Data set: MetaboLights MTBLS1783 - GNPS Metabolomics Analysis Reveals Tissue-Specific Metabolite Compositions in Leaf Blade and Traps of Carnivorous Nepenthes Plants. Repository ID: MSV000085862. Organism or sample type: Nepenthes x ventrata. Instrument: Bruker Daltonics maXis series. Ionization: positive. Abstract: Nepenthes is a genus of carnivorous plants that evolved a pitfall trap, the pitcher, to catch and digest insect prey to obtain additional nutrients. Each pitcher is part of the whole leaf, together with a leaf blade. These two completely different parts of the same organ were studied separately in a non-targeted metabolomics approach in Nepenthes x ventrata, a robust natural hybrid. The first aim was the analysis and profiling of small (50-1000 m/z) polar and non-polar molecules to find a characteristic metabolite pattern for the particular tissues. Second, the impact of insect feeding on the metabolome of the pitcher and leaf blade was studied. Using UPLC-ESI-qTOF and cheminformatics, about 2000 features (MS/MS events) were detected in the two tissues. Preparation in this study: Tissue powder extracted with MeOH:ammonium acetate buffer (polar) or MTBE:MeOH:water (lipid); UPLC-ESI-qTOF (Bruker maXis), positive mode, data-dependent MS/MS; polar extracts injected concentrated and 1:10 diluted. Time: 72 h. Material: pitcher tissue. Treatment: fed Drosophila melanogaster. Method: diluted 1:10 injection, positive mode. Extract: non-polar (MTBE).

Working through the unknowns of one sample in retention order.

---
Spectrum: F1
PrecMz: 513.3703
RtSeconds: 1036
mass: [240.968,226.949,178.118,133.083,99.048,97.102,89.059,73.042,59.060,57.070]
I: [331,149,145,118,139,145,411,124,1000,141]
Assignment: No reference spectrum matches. Formula: undetermined. By mass alone: 89.059 C4H9O2+, 59.060 C2H7N2+, 57.070 C4H9+. Often a marker: 89.059 (polyethylene glycol unit); isomers are possible.

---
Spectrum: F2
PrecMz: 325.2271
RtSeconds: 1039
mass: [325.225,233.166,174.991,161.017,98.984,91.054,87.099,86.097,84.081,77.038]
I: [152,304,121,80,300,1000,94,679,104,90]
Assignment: Likely Denatonium, CC[N+](CC)(CC(=O)Nc1c(C)cccc1C)Cc1ccccc1 (C21H29N2O, [M]+). Likely class: Carboxylic acids and derivatives. (p = 0.87).
Possible structures for C21H29N2O [M]+ (probability): 87% Denatonium, CC[N+](CC)(CC(=O)Nc1c(C)cccc1C)Cc1ccccc1 | 13% something else
Peak assignments: 77.038 C6H5+ phenyl | 84.081 C5H10N+ | 86.097 C5H12N+ | 91.054 C7H7+ benzyl/tropylium | 325.225 C21H29N2O+ (precursor)

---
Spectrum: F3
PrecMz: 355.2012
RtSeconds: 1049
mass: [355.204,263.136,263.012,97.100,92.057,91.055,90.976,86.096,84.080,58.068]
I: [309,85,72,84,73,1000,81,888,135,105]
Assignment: Best ion formula, uncertain: C21H27N2O3+. A better scan would help confirm this. (p = 0.81).
Peak assignments: 86.096 C5H12N+ | 91.055 C7H7+ | 97.100 C7H13+ | 355.204 C21H27N2O3+ (precursor)

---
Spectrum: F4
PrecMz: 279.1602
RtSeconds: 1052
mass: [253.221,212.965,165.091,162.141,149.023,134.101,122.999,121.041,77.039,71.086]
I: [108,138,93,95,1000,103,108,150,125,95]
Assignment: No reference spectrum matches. Formula: undetermined. By mass alone: 77.039 C6H5+, 71.086 C5H11+.

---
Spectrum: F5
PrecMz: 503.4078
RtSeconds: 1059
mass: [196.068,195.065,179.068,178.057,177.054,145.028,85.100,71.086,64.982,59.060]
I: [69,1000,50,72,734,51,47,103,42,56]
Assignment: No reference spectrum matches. Formula: undetermined. By mass alone: 71.086 C5H11+, 59.060 C2H7N2+.

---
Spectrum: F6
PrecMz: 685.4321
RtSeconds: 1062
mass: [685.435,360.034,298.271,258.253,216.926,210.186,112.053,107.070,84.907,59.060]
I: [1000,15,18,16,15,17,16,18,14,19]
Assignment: The ion is C42H63NaO4P+. Another ion of the same compound would help confirm this.

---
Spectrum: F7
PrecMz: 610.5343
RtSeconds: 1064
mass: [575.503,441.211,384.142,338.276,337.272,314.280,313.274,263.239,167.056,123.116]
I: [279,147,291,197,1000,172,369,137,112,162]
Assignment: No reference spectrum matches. Formula: undetermined. By mass alone: 167.056 C6H7N4O2+, 123.116 C9H15+.

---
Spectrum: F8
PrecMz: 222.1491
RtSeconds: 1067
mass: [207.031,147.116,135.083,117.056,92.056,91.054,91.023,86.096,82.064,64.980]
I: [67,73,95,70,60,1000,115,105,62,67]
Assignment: The ion is C13H20NO2+. A better scan would help confirm this. (p = 0.95).
Peak assignments: 82.064 C5H8N+ (C8H12O2 lost) | 86.096 C5H12N+ (C8H8O2 lost) | 91.054 C7H7+ (C6H13NO2 lost) | 147.116 C11H15+ (C2H5NO2 lost)
